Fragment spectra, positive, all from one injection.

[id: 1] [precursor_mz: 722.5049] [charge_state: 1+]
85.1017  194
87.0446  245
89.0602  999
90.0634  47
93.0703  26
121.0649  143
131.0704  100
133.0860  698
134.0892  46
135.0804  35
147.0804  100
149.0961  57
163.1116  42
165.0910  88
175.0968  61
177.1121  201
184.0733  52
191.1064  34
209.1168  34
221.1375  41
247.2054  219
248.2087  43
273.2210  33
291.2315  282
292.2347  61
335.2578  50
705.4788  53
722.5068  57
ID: [M+NH4]+ of C37H68O12; a weak lead is CCCCCCCCCc1ccc(OCCOCCOCCOCCOCCOCCOCCOCCOCCOCCOCCO)cc1 or something close to it. Likely class: Phenol ethers. Observed at 323 s.
Peak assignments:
  85.1017 C6H13+
  87.0446 C4H7O2+
  89.0602 C4H9O2+
  121.0649 C8H9O+
  131.0704 C6H11O3+
  133.0860 C6H13O3+
  147.0804 C10H11O+
  149.0961 C10H13O+
  163.1116 C11H15O+
  165.0910 C10H13O2+
  175.0968 C8H15O4+
  177.1121 C8H17O4+
  247.2054 C17H27O+
  291.2315 C19H31O2+
  335.2578 C21H35O3+
  705.4788 C37H69O12+ (loss of NH3)
  722.5068 C37H72NO12+ precursor
Candidates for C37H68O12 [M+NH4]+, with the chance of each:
  CCCCCCCCCc1ccc(OCCOCCOCCOCCOCCOCCOCCOCCOCCOCCOCCO)cc1, p=0.34
  CCCCCCC(C)(C)c1ccc(OCCOCCOCCOCCOCCOCCOCCOCCOCCOCCOCCO)cc1, p=0.09
  CCC(C)CCC(CC)c1ccc(OCCOCCOCCOCCOCCOCCOCCOCCOCCOCCOCCO)cc1, p=0.04
  not listed, p=0.53

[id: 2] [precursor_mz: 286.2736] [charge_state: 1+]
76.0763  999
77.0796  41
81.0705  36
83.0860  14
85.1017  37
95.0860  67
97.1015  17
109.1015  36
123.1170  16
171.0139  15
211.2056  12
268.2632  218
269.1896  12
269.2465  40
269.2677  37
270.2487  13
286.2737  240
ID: [M+H]+ of C17H35NO2; a weak lead is N-(2-hydroxypropyl)tetradecanamide, CCCCCCCCCCCCCC(=O)NCC(C)O or something close to it. Observed at 324 s.
Peak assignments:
  76.0763 C3H10NO+
  95.0860 C7H11+
  268.2632 C17H34NO+ (loss of H2O)
  286.2737 C17H36NO2+ precursor
Candidates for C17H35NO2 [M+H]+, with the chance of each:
  N-(2-hydroxypropyl)tetradecanamide, CCCCCCCCCCCCCC(=O)NCC(C)O, p=0.63
  not listed, p=0.37

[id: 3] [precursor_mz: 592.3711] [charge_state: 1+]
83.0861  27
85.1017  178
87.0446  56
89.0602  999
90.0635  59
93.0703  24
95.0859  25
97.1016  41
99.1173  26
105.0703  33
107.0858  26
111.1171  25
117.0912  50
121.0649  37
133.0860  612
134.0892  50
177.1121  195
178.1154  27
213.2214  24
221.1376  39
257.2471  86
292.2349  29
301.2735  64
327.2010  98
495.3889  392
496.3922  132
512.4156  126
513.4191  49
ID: [M+NH4]+ of C26H54O11S; a weak lead is CCCCCCCCCCCCOCCOCCOCCOCCOCCOCCOCCOS(=O)(=O)O or something close to it. Likely class: Organic sulfuric acids and derivatives. Observed at 324 s.
Peak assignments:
  85.1017 C6H13+
  87.0446 C4H7O2+
  89.0602 C4H9O2+
  97.1016 C7H13+
  117.0912 C6H13O2+
  133.0860 C6H13O3+
  177.1121 C8H17O4+
  257.2471 C16H33O2+
  301.2735 C18H37O3+
  327.2010 C14H31O8+
  495.3889 C26H55O8+ (loss of H3NO3S)
Candidates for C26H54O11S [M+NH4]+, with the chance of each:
  CCCCCCCCCCCCOCCOCCOCCOCCOCCOCCOCCOS(=O)(=O)O, p=0.56
  not listed, p=0.44

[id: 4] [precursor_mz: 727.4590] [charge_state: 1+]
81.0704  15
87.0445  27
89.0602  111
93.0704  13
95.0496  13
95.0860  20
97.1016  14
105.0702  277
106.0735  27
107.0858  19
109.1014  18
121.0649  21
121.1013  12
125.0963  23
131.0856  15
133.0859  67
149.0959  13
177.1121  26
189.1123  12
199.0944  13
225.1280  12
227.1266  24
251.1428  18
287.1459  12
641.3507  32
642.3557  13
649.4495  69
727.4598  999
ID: C37H68NaO12+; most likely C37H68O12 as [M+Na]+. No structure assigned. Another ion of the same compound would help confirm this. Observed at 324 s.
Peak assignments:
  81.0704 C6H9+
  87.0445 C4H7O2+
  89.0602 C4H9O2+
  93.0704 C7H9+
  95.0496 C6H7O+
  95.0860 C7H11+
  97.1016 C7H13+
  105.0702 C8H9+
  107.0858 C8H11+
  109.1014 C8H13+
  121.0649 C8H9O+
  121.1013 C9H13+
  131.0856 C10H11+
  133.0859 C6H13O3+
  149.0959 C10H13O+
  177.1121 C8H17O4+
  189.1123 C9H17O4+
  199.0944 C8H16NaO4+
  225.1280 C16H17O+
  251.1428 C18H19O+
  287.1459 C12H24NaO6+
  641.3507 C31H54NaO12+ (loss of C6H14)
  727.4598 C37H68NaO12+ precursor

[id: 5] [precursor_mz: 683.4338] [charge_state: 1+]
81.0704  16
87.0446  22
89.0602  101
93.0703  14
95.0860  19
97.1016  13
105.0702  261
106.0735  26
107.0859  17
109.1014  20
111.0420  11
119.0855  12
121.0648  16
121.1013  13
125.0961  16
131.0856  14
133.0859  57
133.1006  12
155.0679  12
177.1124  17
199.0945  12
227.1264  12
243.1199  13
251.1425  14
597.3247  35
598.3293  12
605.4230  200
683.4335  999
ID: [M+Na]+ of C35H64O11; a weak lead is CCCCCCCCCc1ccc(OCCOCCOCCOCCOCCOCCOCCOCCOCCOCCO)cc1 or something close to it. Another ion of the same compound would help confirm this. Observed at 324 s.
Peak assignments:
  81.0704 C6H9+
  87.0446 C4H7O2+
  89.0602 C4H9O2+
  93.0703 C7H9+
  95.0860 C7H11+
  97.1016 C7H13+
  105.0702 C8H9+
  107.0859 C8H11+
  109.1014 C8H13+
  111.0420 C4H8NaO2+
  119.0855 C9H11+
  121.0648 C8H9O+
  121.1013 C9H13+
  131.0856 C10H11+
  133.0859 C6H13O3+
  133.1006 C10H13+
  155.0679 C6H12NaO3+
  177.1124 C8H17O4+
  199.0945 C8H16NaO4+
  227.1264 C10H20NaO4+
  243.1199 C10H20NaO5+
  251.1425 C18H19O+
  597.3247 C29H50NaO11+ (loss of C6H14)
  683.4335 C35H64NaO11+ precursor

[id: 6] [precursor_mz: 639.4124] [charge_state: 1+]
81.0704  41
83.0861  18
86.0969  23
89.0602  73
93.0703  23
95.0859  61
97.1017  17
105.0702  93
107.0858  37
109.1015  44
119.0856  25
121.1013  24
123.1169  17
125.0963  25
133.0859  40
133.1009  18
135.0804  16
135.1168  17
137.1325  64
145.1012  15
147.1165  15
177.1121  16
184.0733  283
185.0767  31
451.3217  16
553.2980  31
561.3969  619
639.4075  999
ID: By mass alone: 137.1325 C10H17+, 133.0859 C6H13O3+, 109.1015 C8H13+, 107.0858 C8H11+, 105.0702 C8H9+, 95.0859 C7H11+, 89.0602 C4H9O2+, 81.0704 C6H9+. No confident formula. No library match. Observed at 324 s.

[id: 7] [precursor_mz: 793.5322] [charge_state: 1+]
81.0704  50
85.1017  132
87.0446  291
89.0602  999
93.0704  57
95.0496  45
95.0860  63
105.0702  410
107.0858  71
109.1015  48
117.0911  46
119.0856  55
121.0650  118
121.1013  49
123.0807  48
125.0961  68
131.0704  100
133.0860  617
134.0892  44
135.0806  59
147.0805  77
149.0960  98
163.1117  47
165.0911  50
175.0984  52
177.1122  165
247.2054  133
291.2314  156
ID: [M+H]+ of C41H76O14; a weak lead is CCCCCCCCCc1ccc(OCCOCCOCCOCCOCCOCCOCCOCCOCCOCCOCCOCCOCCO)cc1 or something close to it. Likely class: Phenol ethers. Observed at 325 s.
Peak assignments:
  81.0704 C6H9+
  85.1017 C6H13+
  87.0446 C4H7O2+
  89.0602 C4H9O2+
  93.0704 C7H9+
  95.0496 C6H7O+
  95.0860 C7H11+
  105.0702 C8H9+
  107.0858 C8H11+
  109.1015 C8H13+
  117.0911 C6H13O2+
  119.0856 C9H11+
  121.0650 C8H9O+
  121.1013 C9H13+
  131.0704 C6H11O3+
  133.0860 C6H13O3+
  147.0805 C10H11O+
  149.0960 C10H13O+
  163.1117 C11H15O+
  165.0911 C10H13O2+
  177.1122 C8H17O4+
  247.2054 C17H27O+
  291.2314 C19H31O2+
Candidates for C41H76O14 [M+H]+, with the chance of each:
  CCCCCCCCCc1ccc(OCCOCCOCCOCCOCCOCCOCCOCCOCCOCCOCCOCCOCCO)cc1, p=0.31
  CCC(C)CCC(CC)c1ccc(OCCOCCOCCOCCOCCOCCOCCOCCOCCOCCOCCOCCOCCO)cc1, p=0.05
  CCCCCCC(C)(C)c1ccc(OCCOCCOCCOCCOCCOCCOCCOCCOCCOCCOCCOCCOCCO)cc1, p=0.03
  not listed, p=0.61

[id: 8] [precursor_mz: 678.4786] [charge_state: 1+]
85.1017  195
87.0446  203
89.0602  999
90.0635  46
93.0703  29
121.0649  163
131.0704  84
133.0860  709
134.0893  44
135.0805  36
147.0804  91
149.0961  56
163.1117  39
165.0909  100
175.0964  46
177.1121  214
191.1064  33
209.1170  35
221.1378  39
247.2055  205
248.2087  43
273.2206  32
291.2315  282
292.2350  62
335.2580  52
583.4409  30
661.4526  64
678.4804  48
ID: [M+NH4]+ of C35H64O11; a weak lead is CCCCCCCCCc1ccc(OCCOCCOCCOCCOCCOCCOCCOCCOCCOCCO)cc1 or something close to it. Likely class: Phenol ethers. Observed at 325 s.
Peak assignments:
  85.1017 C6H13+
  87.0446 C4H7O2+
  89.0602 C4H9O2+
  121.0649 C8H9O+
  131.0704 C6H11O3+
  133.0860 C6H13O3+
  147.0804 C10H11O+
  149.0961 C10H13O+
  165.0909 C10H13O2+
  175.0964 C8H15O4+
  177.1121 C8H17O4+
  247.2055 C17H27O+
  291.2315 C19H31O2+
  335.2580 C21H35O3+
  661.4526 C35H65O11+ (loss of NH3)
  678.4804 C35H68NO11+ precursor
Candidates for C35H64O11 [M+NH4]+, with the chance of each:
  CCCCCCCCCc1ccc(OCCOCCOCCOCCOCCOCCOCCOCCOCCOCCO)cc1, p=0.18
  CCCCCCC(C)(C)c1ccc(OCCOCCOCCOCCOCCOCCOCCOCCOCCOCCO)cc1, p=0.14
  CC(C)CC(C)CC(C)c1ccc(OCCOCCOCCOCCOCCOCCOCCOCCOCCOCCO)cc1, p=0.06
  not listed, p=0.62

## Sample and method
Listed for the study as a whole: Homo sapiens, environmental samples
Instrument: Orbitrap (Q-Exactive)
Study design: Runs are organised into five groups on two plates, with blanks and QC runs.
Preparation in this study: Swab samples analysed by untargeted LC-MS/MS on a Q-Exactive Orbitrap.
Material: swab
